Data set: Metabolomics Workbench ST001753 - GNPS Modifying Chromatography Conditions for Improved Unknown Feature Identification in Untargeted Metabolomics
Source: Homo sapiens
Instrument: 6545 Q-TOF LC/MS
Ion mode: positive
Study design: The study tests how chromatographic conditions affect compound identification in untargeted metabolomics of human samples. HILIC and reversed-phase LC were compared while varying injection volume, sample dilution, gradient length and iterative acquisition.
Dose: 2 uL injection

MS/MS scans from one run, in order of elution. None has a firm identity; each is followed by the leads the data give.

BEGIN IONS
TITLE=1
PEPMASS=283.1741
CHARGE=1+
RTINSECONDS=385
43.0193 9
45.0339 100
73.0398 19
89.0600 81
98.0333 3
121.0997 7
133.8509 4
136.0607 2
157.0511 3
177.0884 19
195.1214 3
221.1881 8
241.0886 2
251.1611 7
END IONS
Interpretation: Tentative composition C12H27O7+. This ion alone may not settle the call. Estimated probability 0.56.
Peaks: 45.0339 C2H5O+; 89.0600 C4H9O2+

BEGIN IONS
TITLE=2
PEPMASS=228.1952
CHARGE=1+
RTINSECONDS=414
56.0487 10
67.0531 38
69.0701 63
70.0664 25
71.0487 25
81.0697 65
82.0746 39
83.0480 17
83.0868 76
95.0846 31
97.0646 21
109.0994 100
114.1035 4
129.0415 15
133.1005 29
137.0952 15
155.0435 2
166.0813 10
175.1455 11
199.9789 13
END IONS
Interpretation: Composition C13H26NO2+; not identified further. This scan alone may not settle the call.

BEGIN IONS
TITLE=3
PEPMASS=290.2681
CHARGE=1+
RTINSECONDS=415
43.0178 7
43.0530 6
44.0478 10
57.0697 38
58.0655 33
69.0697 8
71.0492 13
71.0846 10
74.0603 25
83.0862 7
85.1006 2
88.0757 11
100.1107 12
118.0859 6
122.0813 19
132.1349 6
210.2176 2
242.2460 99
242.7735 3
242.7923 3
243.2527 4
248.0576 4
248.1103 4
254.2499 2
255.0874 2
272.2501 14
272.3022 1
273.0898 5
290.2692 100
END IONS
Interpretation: Likely formula C16H35NO3 ([M+H]+, ion C16H36NO3+). Estimated probability 0.86.
Structure candidates for C16H32O3 [M+NH4]+, most likely first: hydroxyhexadecanoate, CCCCCCCCCCCCCCC(O)C(=O)O 7%; 16-hydroxypalmitic acid, O=C(O)CCCCCCCCCCCCCCCO 4%; other 89%
Peaks: 43.0178 C2H3O+; 57.0697 C4H9+; 58.0655 C3H8N+; 69.0697 C5H9+; 71.0492 C4H7O+; 71.0846 C5H11+; 74.0603 C3H8NO+; 83.0862 C6H11+; 88.0757 C4H10NO+; 118.0859 C5H12NO2+; 122.0813 C4H12NO3+; 242.2460 C15H32NO+ (CH4O2 lost); 290.2692 C16H36NO3+ precursor

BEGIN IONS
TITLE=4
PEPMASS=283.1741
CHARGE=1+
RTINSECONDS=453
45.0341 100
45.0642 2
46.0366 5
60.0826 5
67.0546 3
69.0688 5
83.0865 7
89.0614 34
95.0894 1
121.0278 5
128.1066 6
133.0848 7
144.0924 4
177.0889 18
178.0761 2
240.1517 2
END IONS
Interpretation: Tentative composition C12H27O7+. This ion alone may not settle the call. Estimated probability 0.71.
Peaks: 45.0341 C2H5O+; 69.0688 C5H9+; 121.0278 C7H5O2+; 133.0848 C6H13O3+

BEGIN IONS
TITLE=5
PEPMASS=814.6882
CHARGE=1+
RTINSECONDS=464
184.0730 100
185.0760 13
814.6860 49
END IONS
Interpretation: Likely the lipid SM 42:2;O2 (C47H93N2O6P, [M+H]+). The selected precursor is its M+1 isotope peak. Estimated probability 0.71.

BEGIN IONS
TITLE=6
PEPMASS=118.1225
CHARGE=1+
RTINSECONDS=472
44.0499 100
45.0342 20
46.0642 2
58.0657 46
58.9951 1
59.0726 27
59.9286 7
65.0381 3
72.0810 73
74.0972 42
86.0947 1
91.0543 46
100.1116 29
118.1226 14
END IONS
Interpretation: [M+H]+ of C6H15NO, probably N,N-Diethylethanolamine, CCN(CC)CCO. Class: Organonitrogen compounds. Estimated probability 0.78.
Structure candidates for C6H15NO [M+H]+, most likely first: N,N-Diethylethanolamine, CCN(CC)CCO 78%; other 22%
Peaks: 44.0499 C2H6N+ (C4H10O lost); 45.0342 C2H5O+ (C4H11N lost); 58.0657 C3H8N+ (C3H8O lost); 72.0810 C4H10N+ (C2H6O lost); 74.0972 C4H12N+ (C2H4O lost); 100.1116 C6H14N+ (H2O lost); 118.1226 C6H16NO+ precursor

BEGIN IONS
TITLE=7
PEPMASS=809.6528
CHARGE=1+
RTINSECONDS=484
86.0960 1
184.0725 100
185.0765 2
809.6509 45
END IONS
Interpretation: Likely formula C47H89N2O6P ([M+H]+, ion C47H90N2O6P+). Estimated probability 0.83.
Peaks: 184.0725 C5H15NO4P+; 809.6509 C47H90N2O6P+ precursor

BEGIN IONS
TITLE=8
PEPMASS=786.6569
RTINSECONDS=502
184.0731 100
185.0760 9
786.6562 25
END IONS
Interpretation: Likely the lipid SM 40:2;O2 (C45H89N2O6P, [M+H]+). The selected precursor is its M+1 isotope peak. Estimated probability 0.81.

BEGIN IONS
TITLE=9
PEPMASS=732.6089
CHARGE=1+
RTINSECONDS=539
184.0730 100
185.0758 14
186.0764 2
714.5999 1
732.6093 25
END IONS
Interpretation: Composition C41H84N2O6P+; not identified further. Class: Sphingolipids. The selected precursor is its M+1 isotope peak. Estimated probability 0.96.

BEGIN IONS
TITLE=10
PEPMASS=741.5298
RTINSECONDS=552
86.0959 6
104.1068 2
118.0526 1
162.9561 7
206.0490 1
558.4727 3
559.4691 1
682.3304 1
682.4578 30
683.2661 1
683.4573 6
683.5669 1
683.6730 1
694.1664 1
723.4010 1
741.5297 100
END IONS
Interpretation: Neutral losses: C3H9N to 682.4578. By mass alone: 104.1068 C5H14NO+, 86.0959 C5H12N+. Often a marker: 86.0959 (leucine or isoleucine immonium); isomers are possible. No formula scored well. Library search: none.

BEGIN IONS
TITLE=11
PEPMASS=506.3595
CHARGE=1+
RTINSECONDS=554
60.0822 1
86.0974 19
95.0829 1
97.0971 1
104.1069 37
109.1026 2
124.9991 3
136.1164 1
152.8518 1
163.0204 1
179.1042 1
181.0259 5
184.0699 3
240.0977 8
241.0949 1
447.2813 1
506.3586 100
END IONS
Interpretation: Likely formula C26H52NO6P ([M+H]+, ion C26H53NO6P+). Class: Glycerophospholipids. Estimated probability 0.91.
Peaks: 86.0974 C5H12N+; 104.1069 C5H14NO+; 124.9991 C2H6O4P+; 181.0259 C5H10O5P+; 240.0977 C8H19NO5P+; 506.3586 C26H53NO6P+ precursor

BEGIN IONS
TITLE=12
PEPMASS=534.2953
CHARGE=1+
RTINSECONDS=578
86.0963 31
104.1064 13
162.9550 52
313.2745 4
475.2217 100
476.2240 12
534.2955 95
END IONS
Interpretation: Likely formula C24H50NO7P ([M+K]+, ion C24H50KNO7P+). Class: Glycerophospholipids. Estimated probability 0.98.
Peaks: 86.0963 C5H12N+; 104.1064 C5H14NO+; 162.9550 C2H5KO4P+; 475.2217 C21H41KO7P+ (C3H9N lost); 534.2955 C24H50KNO7P+ precursor

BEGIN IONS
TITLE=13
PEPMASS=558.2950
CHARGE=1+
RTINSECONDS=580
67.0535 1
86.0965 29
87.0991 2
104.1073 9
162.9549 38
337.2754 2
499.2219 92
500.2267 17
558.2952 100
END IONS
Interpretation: Likely formula C26H50NO7P ([M+K]+, ion C26H50KNO7P+). Estimated probability 0.74.
Peaks: 86.0965 C5H12N+; 104.1073 C5H14NO+; 162.9549 C2H5KO4P+; 499.2219 C23H41KO7P+ (C3H9N lost); 558.2952 C26H50KNO7P+ precursor

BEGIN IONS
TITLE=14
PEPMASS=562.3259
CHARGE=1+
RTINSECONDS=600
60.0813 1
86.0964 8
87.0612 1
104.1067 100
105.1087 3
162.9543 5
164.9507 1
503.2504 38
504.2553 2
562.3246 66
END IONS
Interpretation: Likely the lipid LPC 18:0 (C26H54NO7P, [M+K]+). Estimated probability 0.86.
Peaks: 86.0964 C5H12N+; 104.1067 C5H14NO+; 503.2504 C23H45KO7P+ (C3H9N lost); 562.3246 C26H54KNO7P+ precursor

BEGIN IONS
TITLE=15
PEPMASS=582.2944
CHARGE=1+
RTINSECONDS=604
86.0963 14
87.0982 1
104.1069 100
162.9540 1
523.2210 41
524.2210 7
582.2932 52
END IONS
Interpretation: Tentative composition C28H50KNO7P+. This scan alone may not settle the call. Estimated probability 0.72.
Peaks: 86.0963 C5H12N+; 104.1069 C5H14NO+; 523.2210 C25H41KO7P+ (C3H9N lost); 582.2932 C28H50KNO7P+ precursor
